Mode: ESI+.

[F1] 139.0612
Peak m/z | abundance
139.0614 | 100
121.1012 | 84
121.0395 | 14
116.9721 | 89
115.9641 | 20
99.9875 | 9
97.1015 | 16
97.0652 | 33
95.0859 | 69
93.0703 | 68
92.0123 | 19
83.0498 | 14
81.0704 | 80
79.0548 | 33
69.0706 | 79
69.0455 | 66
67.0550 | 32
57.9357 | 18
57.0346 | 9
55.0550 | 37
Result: Small ions: 97.0652 C6H9O+, 93.0703 C7H9+. Retention time: 15.8 min.

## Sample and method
MS platform: Q Exactive
Sample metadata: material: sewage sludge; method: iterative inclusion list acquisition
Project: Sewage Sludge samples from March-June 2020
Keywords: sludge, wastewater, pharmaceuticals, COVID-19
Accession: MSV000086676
